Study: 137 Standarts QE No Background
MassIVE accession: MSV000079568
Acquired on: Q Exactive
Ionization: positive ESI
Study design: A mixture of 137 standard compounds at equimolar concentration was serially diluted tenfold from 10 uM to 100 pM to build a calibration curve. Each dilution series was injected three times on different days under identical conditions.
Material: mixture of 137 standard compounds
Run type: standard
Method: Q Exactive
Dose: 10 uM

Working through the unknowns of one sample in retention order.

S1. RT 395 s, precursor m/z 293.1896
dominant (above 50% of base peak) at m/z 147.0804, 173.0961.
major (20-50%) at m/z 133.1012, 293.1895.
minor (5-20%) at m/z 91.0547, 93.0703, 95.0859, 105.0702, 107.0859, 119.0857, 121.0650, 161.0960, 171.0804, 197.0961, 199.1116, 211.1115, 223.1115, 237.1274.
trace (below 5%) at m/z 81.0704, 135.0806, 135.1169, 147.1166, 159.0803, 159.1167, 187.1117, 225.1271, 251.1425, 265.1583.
Low-mass fragments fit 133.1012 C10H13+, 119.0857 C9H11+, 107.0859 C8H11+, 105.0702 C8H9+, 95.0859 C7H11+, 93.0703 C7H9+, 91.0547 C7H7+. Formula: undetermined. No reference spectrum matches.

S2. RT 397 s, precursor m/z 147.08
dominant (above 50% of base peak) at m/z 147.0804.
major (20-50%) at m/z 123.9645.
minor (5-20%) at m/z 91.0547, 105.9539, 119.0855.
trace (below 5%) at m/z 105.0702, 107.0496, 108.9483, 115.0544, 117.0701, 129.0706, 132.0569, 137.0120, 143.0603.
Low-mass fragments fit 119.0855 C9H11+, 117.0701 C9H9+, 105.0702 C8H9+, 91.0547 C7H7+. Often a marker: 91.0547 (benzyl or tropylium); isomers are possible. Formula: undetermined. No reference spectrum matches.

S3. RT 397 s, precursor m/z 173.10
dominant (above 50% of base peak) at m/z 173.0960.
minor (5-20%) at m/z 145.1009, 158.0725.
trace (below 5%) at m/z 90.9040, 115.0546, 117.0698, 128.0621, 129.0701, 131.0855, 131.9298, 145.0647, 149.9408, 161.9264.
Formula: undetermined. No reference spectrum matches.

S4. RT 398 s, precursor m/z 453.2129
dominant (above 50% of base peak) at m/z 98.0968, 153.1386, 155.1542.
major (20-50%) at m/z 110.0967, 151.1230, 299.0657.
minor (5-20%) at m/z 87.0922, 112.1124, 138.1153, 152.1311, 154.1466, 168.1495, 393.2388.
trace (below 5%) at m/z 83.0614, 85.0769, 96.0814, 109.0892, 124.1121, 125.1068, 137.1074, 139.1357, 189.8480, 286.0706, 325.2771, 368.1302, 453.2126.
Low-mass fragments fit 155.1542 C9H19N2+, 153.1386 C9H17N2+, 151.1230 C9H15N2+, 112.1124 C7H14N+, 110.0967 C7H12N+, 98.0968 C6H12N+, 87.0922 C4H11N2+. Formula: undetermined. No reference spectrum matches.

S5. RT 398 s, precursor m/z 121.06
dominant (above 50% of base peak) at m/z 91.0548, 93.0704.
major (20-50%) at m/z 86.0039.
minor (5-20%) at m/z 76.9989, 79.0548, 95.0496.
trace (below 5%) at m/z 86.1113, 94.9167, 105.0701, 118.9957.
Formula: undetermined. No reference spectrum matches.

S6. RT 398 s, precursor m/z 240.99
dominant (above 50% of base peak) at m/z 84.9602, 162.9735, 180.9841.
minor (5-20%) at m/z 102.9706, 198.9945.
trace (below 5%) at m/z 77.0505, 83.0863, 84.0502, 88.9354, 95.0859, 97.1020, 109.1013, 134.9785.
Reads as inorganic or metal-containing ion.

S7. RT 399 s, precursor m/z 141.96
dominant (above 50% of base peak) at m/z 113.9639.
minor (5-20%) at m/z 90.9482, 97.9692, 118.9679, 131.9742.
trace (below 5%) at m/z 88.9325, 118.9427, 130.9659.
Reads as inorganic or metal-containing ion.

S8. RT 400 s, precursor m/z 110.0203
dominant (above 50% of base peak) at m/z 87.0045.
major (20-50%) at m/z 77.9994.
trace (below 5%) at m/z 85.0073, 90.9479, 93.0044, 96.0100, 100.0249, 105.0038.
Likely magnesium adduct ion: MgC2H4N3O+.

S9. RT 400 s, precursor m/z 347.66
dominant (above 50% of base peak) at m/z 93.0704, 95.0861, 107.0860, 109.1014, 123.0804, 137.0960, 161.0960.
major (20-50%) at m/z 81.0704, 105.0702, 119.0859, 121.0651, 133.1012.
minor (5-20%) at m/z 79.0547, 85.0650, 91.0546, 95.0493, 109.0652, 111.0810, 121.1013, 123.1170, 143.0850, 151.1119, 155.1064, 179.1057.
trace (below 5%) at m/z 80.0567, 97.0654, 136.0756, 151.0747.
Low-mass fragments fit 143.0850 C11H11+, 133.1012 C10H13+, 123.1170 C9H15+, 121.1013 C9H13+, 121.0651 C8H9O+, 119.0859 C9H11+, 111.0810 C7H11O+, 109.1014 C8H13+, 109.0652 C7H9O+, 107.0860 C8H11+, 105.0702 C8H9+, 95.0861 C7H11+, 93.0704 C7H9+, 91.0546 C7H7+, 81.0704 C6H9+, 79.0547 C6H7+. Formula: undetermined. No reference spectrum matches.

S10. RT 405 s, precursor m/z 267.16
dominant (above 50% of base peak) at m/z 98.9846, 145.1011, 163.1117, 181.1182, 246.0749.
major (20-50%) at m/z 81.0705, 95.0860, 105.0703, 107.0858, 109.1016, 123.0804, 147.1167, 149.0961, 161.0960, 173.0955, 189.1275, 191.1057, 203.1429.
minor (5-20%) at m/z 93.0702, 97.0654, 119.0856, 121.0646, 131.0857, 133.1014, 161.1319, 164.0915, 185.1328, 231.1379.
Low-mass fragments fit 161.1319 C12H17+, 147.1167 C11H15+, 145.1011 C11H13+, 133.1014 C10H13+, 131.0857 C10H11+, 119.0856 C9H11+, 109.1016 C8H13+, 107.0858 C8H11+, 105.0703 C8H9+, 97.0654 C6H9O+, 95.0860 C7H11+, 93.0702 C7H9+, 81.0705 C6H9+. Formula: undetermined. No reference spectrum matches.

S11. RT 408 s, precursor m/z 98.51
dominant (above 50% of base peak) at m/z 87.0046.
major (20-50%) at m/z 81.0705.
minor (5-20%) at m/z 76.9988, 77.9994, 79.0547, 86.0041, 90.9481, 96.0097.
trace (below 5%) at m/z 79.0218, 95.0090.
Formula: undetermined. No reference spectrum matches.

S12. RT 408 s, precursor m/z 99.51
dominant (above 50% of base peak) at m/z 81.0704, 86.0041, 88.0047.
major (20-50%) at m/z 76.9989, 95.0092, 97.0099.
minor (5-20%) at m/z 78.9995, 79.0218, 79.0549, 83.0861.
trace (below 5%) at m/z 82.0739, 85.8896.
Formula: undetermined. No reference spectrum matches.

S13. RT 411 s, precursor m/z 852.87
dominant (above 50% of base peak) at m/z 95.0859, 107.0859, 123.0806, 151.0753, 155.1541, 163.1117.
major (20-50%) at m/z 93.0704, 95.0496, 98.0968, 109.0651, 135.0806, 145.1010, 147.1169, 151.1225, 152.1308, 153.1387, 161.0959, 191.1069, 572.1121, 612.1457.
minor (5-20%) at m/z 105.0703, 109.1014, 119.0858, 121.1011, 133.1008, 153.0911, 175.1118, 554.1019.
Low-mass fragments fit 155.1541 C9H19N2+, 153.1387 C9H17N2+, 151.1225 C9H15N2+, 147.1169 C11H15+, 145.1010 C11H13+, 133.1008 C10H13+, 121.1011 C9H13+, 119.0858 C9H11+, 109.1014 C8H13+, 109.0651 C7H9O+, 107.0859 C8H11+, 105.0703 C8H9+, 98.0968 C6H12N+, 95.0859 C7H11+, 95.0496 C6H7O+, 93.0704 C7H9+. Formula: undetermined. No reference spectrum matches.

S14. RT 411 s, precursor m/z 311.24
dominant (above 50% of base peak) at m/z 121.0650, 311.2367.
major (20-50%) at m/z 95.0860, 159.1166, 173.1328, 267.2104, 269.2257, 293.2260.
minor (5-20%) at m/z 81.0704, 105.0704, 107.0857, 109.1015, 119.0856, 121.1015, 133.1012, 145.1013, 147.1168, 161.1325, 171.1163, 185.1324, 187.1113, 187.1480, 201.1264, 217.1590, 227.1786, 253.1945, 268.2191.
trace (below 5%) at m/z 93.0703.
Low-mass fragments fit 121.1015 C9H13+, 109.1015 C8H13+, 107.0857 C8H11+, 105.0704 C8H9+, 95.0860 C7H11+, 93.0703 C7H9+, 81.0704 C6H9+. Formula: undetermined. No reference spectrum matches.

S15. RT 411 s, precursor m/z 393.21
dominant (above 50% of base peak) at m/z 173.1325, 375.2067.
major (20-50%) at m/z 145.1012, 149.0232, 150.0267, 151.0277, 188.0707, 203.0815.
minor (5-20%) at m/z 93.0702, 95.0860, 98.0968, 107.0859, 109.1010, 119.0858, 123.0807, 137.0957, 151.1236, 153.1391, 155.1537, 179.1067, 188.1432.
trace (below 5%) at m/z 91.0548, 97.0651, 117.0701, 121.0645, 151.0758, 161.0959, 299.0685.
Low-mass fragments fit 173.1325 C13H17+, 155.1537 C9H19N2+, 153.1391 C9H17N2+, 151.1236 C9H15N2+, 145.1012 C11H13+, 123.0807 C8H11O+, 119.0858 C9H11+, 109.1010 C8H13+, 107.0859 C8H11+, 98.0968 C6H12N+, 95.0860 C7H11+, 93.0702 C7H9+. Formula: undetermined. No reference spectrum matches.
